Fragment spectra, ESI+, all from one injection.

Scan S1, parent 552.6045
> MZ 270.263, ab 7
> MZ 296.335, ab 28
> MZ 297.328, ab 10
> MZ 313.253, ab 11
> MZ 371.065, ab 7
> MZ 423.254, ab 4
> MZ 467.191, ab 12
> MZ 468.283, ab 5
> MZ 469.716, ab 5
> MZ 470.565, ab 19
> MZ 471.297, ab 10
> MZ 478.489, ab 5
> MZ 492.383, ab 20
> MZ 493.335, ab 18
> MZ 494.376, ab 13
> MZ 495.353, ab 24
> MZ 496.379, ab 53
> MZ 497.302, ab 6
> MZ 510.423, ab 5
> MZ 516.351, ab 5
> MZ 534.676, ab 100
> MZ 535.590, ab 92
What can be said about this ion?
Ion formula probably C37H78NO+. This scan alone may not settle the call. RT 79.5 min.

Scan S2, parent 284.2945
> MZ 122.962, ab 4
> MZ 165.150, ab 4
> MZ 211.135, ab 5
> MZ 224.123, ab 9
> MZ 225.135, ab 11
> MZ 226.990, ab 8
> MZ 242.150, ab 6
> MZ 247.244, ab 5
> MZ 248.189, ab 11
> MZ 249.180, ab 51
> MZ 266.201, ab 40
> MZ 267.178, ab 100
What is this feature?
Ion formula probably C18H38NO+. This scan alone may not settle the call. Much of the strong signal is not assigned to this ion. RT 79.6 min.

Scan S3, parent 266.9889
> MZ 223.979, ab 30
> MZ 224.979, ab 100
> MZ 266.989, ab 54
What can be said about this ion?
Likely inorganic or metal-containing ion. Confidence 0.80. RT 78.8 min.

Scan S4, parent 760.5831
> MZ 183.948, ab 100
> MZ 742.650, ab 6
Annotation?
Ion formula probably C42H83NO8P+. This scan alone may not settle the call. Much of the strong signal is not assigned to this ion. RT 78.9 min.

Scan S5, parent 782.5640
> MZ 599.569, ab 17
> MZ 723.534, ab 100, label C42H76O7P+ (loss of H6NNaO)
> MZ 724.516, ab 14
> MZ 764.526, ab 4
What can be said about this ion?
Lipid PC 34:1 (C42H82NO8P, [M+Na]+); chains and positions are not fixed. This scan alone may not settle the call. Confidence 0.90. RT 78.5 min.

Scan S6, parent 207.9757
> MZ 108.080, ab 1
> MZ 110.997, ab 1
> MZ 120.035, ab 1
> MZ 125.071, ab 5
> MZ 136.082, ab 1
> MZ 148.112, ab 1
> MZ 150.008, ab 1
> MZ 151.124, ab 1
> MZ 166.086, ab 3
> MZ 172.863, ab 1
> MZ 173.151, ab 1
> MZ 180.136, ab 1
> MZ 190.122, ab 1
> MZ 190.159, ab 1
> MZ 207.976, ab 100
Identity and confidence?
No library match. No confident formula. RT 79.6 min.

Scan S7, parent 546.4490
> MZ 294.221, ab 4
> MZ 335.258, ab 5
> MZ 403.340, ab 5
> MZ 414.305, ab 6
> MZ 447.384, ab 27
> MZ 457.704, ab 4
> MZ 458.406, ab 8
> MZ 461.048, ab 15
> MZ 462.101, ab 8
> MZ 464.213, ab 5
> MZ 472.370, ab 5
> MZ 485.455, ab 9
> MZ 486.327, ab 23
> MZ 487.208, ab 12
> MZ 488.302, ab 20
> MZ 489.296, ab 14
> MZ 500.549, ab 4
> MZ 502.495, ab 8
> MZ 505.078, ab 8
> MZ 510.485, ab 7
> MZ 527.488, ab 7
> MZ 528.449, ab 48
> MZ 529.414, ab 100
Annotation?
Ion formula probably C34H60NO4+. This scan alone may not settle the call. RT 79.4 min.

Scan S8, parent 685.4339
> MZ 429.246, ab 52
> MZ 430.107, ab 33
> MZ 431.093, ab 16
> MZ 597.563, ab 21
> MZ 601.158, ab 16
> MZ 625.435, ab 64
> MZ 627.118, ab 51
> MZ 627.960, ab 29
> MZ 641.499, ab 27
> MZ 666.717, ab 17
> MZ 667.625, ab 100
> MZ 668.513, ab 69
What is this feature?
Ion formula C42H63NaO4P+; adduct and structure open. This ion alone may not settle the call. RT 79.4 min.

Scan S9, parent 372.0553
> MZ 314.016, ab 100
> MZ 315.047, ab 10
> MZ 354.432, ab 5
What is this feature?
Likely inorganic or metal-containing ion. This scan alone may not settle the call. Confidence 0.78. RT 79.6 min.

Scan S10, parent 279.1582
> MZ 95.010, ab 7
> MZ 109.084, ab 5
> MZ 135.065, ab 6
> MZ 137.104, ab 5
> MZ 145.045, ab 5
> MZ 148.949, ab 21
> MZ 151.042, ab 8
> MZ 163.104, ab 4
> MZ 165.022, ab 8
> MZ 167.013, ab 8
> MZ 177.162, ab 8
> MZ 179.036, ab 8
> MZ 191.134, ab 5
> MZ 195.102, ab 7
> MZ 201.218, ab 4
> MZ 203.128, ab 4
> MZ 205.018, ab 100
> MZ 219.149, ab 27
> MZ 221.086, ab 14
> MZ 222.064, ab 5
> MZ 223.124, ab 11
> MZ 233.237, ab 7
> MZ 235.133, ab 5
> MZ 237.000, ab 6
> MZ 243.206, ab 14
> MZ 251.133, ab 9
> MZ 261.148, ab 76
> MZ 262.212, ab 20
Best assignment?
Ion formula probably C16H23O4+. Much of the strong signal is not assigned to this ion. RT 79.6 min.

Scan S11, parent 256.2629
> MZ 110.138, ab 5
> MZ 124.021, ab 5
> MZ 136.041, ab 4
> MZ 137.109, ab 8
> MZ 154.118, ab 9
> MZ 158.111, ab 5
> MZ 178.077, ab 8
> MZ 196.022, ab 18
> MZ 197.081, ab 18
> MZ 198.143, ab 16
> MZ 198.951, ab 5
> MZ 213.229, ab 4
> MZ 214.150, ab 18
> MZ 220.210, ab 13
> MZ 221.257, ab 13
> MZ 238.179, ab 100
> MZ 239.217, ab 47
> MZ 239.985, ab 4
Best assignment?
Ion formula probably C16H34NO+. This scan alone may not settle the call. Much of the strong signal is not assigned to this ion. RT 78.9 min.

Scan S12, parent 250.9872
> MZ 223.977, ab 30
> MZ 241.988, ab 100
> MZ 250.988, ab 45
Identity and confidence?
Likely inorganic or metal-containing ion. Confidence 0.80. RT 79.0 min.

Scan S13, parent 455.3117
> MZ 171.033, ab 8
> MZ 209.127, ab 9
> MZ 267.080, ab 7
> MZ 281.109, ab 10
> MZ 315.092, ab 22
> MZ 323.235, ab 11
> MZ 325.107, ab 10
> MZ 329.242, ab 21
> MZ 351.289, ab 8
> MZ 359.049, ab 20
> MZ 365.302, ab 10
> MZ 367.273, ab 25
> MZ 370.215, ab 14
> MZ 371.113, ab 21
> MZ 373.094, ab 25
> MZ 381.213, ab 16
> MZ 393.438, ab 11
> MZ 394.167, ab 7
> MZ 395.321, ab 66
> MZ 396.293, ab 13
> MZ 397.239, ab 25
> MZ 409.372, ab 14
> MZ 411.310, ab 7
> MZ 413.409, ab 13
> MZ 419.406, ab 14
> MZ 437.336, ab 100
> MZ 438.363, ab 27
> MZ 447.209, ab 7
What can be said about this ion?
Ion formula probably C27H44NaO4+. This ion alone may not settle the call. RT 79.2 min.

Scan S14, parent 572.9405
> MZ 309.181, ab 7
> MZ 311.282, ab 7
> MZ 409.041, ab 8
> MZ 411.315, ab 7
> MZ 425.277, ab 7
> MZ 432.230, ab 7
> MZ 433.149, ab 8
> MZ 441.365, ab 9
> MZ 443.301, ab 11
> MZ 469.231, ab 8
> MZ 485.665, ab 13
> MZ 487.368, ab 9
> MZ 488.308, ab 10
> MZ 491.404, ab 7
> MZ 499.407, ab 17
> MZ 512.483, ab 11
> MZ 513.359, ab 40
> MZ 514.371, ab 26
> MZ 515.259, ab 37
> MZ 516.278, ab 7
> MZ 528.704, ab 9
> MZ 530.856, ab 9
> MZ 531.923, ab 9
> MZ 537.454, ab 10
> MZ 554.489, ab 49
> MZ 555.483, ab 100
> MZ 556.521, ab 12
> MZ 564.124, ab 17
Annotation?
Likely inorganic or metal-containing ion. This scan alone may not settle the call. Confidence 0.78. RT 78.6 min.

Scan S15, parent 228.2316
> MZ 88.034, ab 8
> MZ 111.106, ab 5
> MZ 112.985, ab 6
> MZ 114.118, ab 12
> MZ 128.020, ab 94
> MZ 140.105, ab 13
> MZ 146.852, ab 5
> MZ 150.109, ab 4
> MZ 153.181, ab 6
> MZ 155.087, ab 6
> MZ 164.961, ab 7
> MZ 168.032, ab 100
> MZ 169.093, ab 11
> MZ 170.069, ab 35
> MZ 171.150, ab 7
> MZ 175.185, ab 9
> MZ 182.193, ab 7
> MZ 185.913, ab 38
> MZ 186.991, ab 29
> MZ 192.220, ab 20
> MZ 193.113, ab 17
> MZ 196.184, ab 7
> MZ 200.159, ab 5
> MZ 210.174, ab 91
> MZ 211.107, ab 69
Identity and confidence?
Ion formula probably C14H30NO+. Much of the strong signal is not assigned to this ion. RT 79.3 min.

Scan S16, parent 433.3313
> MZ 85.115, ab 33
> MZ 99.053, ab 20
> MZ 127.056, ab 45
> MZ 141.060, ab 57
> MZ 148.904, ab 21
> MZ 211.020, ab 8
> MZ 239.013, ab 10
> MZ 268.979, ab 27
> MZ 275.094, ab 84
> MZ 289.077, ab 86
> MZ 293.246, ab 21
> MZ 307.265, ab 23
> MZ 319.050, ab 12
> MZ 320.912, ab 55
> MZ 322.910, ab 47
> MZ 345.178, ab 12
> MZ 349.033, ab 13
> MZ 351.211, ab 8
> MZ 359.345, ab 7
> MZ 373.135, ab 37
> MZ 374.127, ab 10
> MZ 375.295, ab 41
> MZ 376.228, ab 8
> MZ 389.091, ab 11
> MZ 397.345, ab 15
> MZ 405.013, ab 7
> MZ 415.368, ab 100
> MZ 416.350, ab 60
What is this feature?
Ion formula probably C27H45O4+. This scan alone may not settle the call. Much of the strong signal is not assigned to this ion. RT 79.5 min.

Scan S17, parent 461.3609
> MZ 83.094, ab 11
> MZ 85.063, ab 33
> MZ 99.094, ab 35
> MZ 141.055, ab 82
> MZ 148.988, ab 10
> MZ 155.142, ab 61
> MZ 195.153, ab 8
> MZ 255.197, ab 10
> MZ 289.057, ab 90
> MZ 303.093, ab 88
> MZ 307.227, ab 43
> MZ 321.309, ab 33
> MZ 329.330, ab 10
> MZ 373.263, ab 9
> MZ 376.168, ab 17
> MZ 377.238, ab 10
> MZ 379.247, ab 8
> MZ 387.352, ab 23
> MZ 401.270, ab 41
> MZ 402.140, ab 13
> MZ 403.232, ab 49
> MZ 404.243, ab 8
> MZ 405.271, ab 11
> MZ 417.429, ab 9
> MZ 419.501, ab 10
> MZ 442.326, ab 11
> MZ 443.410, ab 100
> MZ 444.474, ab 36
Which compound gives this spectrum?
Ion formula probably C29H49O4+. Much of the strong signal is not assigned to this ion. RT 78.7 min.

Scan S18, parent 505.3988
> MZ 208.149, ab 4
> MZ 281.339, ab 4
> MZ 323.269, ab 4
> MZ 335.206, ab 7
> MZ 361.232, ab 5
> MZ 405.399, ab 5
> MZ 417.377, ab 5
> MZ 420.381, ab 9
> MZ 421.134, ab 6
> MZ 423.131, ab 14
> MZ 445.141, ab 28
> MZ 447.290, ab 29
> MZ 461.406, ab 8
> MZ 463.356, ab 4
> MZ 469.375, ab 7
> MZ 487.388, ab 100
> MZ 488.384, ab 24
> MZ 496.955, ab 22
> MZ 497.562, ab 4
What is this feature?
Ion formula probably C30H53N2O4+. RT 79.2 min.

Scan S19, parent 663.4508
> MZ 439.203, ab 13, label C26H32O4P+
> MZ 495.266, ab 100, label C30H40O4P+
> MZ 551.328, ab 71, label C34H48O4P+
> MZ 607.390, ab 21, label C38H56O4P+ (loss of C4H8)
Which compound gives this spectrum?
Tentatively Tris(2,4-di-tert-butylphenyl)phosphate, CC(C)(C)c1ccc(OP(=O)(Oc2ccc(C(C)(C)C)cc2C(C)(C)C)Oc2ccc(C(C)(C)C)cc2C(C)(C)C)c(C(C)(C)C)c1 (C42H63O4P, [M+H]+). Likely class: Organic phosphoric acids and derivatives. Confidence 0.54. RT 78.7 min.
Chance of each structure for C42H63O4P [M+H]+: Tris(2,4-di-tert-butylphenyl)phosphate, CC(C)(C)c1ccc(OP(=O)(Oc2ccc(C(C)(C)C)cc2C(C)(C)C)Oc2ccc(C(C)(C)C)cc2C(C)(C)C)c(C(C)(C)C)c1: 0.54 | tris(3,5-ditert-butylphenyl) phosphate, CC(C)(C)c1cc(OP(=O)(Oc2cc(C(C)(C)C)cc(C(C)(C)C)c2)Oc2cc(C(C)(C)C)cc(C(C)(C)C)c2)cc(C(C)(C)C)c1: 0.04 | something else: 0.42

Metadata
Organism: Homo sapiens
Mass spectrometer: LTQ Orbitrap Velos
Preparation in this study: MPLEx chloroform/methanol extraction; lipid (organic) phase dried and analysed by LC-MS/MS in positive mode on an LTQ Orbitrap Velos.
Run details: treatment: mock infection; method: lipidomics, positive mode; time: 7 hours; material: Calu-3 2B4 cells
Data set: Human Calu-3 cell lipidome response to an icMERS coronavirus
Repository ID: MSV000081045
